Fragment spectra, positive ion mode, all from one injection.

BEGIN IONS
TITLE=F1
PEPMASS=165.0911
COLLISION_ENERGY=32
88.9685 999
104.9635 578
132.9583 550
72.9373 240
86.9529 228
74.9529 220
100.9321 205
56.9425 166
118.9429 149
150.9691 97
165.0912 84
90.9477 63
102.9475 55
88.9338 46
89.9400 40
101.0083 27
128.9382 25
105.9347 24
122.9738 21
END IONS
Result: Composition C10H13O2+; not identified further. Possibly formed in the source. Some main peaks are unassigned, so the spectrum may be mixed. The spectrum may be mixed. tR 9.7 min.

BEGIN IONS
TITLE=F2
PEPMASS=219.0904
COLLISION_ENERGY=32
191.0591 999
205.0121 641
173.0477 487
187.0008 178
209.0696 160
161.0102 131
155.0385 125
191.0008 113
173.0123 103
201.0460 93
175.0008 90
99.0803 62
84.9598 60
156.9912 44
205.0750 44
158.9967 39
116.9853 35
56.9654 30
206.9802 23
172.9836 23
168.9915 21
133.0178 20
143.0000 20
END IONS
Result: Precursor loses C2H4 to 191.0591, C2H6O to 173.0477. By mass alone: 99.0803 C6H11O+. Formula: undetermined. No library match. The spectrum may be mixed. tR 9.7 min.

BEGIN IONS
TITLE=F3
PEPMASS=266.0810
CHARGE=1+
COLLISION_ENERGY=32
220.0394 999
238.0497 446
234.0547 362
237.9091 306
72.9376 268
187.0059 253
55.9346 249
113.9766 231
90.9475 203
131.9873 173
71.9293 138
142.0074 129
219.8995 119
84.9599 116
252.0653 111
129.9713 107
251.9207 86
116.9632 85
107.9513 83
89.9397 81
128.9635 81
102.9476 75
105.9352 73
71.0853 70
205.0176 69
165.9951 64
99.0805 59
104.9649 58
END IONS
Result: Probably not a sample metabolite as such: iron adduct ion, FeC9H22O5+. (p = 0.91). tR 9.7 min.

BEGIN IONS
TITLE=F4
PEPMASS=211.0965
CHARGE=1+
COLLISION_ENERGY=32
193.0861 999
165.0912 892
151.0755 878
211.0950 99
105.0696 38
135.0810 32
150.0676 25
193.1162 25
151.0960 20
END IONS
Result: [M+H]+ of C11H14O4; a weak lead is 3-(3,5-dimethoxyphenyl)propanoic acid, COc1cc(CCC(=O)O)cc(OC)c1 or something close to it. Class: Phenylpropanoic acids. (p = 0.51). tR 9.7 min.
Peaks:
  211.0950 precursor
  193.0861 C11H13O3+ (H2O lost)
  165.0912 C10H13O2+ (CH2O2 lost)
  151.0755 C9H11O2+ (C2H4O2 lost)
Candidates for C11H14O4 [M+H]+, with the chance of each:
  3-(3,5-dimethoxyphenyl)propanoic acid, COc1cc(CCC(=O)O)cc(OC)c1 (38%)
  something else (62%)

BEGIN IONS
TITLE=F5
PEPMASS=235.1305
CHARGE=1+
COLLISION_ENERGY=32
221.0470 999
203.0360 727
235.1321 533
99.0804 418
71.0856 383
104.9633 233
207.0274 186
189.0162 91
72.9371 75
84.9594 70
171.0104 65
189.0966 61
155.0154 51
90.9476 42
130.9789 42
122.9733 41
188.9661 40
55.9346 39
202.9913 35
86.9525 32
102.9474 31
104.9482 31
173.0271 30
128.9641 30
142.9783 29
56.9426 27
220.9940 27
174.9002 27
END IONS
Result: Composition C12H20NaO3+; not identified further. Another ion of the same compound would help confirm this. Some main peaks are unassigned, so the spectrum may be mixed. The spectrum may be mixed. tR 9.7 min.

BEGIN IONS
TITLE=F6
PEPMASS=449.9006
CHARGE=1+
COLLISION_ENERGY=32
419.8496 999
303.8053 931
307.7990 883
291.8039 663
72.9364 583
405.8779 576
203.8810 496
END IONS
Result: Reads as inorganic or metal-containing ion. (p = 0.80). tR 9.7 min.

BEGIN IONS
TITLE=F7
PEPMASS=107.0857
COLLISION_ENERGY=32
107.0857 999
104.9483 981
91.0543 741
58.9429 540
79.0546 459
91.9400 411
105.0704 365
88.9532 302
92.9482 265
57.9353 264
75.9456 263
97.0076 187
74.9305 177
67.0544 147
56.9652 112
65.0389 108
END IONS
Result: Composition C8H11+; not identified further. The spectrum may be mixed. tR 9.7 min.

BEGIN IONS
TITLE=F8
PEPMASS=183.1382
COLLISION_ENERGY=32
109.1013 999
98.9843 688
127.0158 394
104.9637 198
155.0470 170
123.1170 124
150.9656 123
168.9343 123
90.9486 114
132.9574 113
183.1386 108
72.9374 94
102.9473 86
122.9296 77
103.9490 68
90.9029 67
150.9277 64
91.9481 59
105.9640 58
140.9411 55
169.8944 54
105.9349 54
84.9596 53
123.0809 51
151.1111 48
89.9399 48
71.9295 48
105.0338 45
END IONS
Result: Ion formula probably C11H19O2+. This spectrum alone may not be enough to confirm it. Some main peaks are unassigned, so the spectrum may be mixed. The spectrum may be mixed. tR 9.7 min.

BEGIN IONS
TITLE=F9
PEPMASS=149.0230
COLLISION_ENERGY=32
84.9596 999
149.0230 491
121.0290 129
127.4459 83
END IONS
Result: Composition C8H5O3+; not identified further. Possibly formed in the source. Some main peaks are unassigned, so the spectrum may be mixed. The spectrum may be mixed. tR 9.7 min.

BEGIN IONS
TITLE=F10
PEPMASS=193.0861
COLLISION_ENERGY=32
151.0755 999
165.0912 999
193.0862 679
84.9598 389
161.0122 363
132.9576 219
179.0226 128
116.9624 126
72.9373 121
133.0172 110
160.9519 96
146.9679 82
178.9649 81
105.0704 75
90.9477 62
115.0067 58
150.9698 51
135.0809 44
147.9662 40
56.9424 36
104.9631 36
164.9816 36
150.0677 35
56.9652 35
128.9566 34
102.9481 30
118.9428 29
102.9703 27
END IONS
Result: Tentatively 3-(3,5-dimethoxyphenyl)propanoic acid, COc1cc(CCC(=O)O)cc(OC)c1 (C11H14O4, [M+H-H2O]+). (p = 0.67) The spectrum may be mixed. tR 9.7 min.
Peaks:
  193.0862 precursor
  165.0912 C10H13O2+ (CO lost)
  151.0755 C9H11O2+ (C2H2O lost)
  135.0809 C9H11O+ (C2H2O2 lost)
  105.0704 C8H9+ (C3H4O3 lost)
Candidates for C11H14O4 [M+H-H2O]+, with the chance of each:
  3-(3,5-dimethoxyphenyl)propanoic acid, COc1cc(CCC(=O)O)cc(OC)c1 (67%)
  something else (33%)

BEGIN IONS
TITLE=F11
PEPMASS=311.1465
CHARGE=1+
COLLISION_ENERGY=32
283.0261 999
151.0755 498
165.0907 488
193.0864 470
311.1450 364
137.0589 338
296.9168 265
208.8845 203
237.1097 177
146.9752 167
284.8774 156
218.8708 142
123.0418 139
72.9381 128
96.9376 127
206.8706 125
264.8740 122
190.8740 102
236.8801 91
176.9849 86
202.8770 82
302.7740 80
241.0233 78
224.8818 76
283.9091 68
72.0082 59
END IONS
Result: Ion formula probably C14H24NaO6+. This spectrum alone may not be enough to confirm it. The spectrum may be mixed. tR 9.7 min.

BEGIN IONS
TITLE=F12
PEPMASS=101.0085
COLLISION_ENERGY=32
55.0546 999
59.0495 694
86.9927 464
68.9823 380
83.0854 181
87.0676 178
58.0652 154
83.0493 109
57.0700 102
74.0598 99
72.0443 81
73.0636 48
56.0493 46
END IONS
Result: Precursor loses CH4O to 68.9823. Formula: undetermined. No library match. The spectrum may be mixed. tR 9.7 min.

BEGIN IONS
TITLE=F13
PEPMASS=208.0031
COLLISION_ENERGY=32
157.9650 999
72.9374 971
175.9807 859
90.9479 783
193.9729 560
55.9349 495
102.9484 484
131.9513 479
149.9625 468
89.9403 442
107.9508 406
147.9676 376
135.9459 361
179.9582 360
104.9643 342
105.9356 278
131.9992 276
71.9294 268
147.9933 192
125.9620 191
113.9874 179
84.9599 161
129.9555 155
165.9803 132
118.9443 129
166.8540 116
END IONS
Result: Reads as inorganic or metal-containing ion. (p = 0.80). tR 9.6 min.

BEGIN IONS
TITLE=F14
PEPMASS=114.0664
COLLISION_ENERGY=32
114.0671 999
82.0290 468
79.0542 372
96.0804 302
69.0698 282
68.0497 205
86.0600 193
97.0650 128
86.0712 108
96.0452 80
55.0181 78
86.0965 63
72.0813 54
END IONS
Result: Composition C4H8N3O+; not identified further. The spectrum may be mixed. tR 9.6 min.

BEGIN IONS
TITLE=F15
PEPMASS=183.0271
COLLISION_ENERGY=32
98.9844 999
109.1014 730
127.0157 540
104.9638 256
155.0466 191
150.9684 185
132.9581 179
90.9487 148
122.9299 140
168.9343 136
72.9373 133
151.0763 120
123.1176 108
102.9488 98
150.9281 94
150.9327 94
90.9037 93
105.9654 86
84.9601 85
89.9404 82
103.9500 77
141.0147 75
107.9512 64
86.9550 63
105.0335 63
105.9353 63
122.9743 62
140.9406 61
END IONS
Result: Reads as inorganic or metal-containing ion. (p = 0.80) The spectrum may be mixed. tR 9.7 min.

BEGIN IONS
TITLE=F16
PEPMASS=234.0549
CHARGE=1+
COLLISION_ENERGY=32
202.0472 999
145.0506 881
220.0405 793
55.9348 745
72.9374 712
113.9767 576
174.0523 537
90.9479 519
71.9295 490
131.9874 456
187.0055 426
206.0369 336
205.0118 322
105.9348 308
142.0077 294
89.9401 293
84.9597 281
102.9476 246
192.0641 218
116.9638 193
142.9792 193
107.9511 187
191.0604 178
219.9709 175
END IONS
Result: Probably not a sample metabolite as such: iron adduct ion, FeC8H18O4+. (p = 0.88). tR 9.7 min.

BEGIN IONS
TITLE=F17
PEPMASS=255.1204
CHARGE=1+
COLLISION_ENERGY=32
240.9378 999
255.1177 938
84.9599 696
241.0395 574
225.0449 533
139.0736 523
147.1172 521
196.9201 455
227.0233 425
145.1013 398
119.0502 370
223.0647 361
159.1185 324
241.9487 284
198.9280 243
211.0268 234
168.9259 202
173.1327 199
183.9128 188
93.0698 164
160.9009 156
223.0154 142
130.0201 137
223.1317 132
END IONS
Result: By mass alone: 145.1013 C11H13+, 93.0698 C7H9+. Formula: undetermined. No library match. The spectrum may be mixed. tR 9.7 min.

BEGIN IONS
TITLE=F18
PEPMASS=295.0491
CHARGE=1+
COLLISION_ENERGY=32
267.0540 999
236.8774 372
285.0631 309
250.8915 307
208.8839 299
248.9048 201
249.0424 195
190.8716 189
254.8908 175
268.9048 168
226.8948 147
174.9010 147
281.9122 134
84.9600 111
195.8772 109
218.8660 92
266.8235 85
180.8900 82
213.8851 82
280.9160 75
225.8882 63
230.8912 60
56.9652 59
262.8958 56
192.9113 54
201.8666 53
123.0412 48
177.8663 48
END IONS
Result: Reads as inorganic or metal-containing ion. (p = 0.80) The spectrum may be mixed. tR 9.7 min.

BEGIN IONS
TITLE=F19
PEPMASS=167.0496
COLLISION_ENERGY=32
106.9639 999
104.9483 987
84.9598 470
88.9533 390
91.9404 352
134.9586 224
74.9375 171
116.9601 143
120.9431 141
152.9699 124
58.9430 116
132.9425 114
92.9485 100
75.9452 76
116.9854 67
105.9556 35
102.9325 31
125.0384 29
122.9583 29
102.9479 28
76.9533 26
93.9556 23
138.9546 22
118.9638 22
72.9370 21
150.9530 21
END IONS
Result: Reads as inorganic or metal-containing ion. (p = 0.80) The spectrum may be mixed. tR 9.6 min.

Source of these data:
Species: Homo sapiens
Acquired on: Thermo Q Exactive HF-X Orbitrap
Sample metadata: material: NIST SRM 1950 blood plasma; run type: standard; chromatography: Reversed phase; Acquity UPLC HSS T3 C18 (100 x 2.1mm, 1.8um)
Study: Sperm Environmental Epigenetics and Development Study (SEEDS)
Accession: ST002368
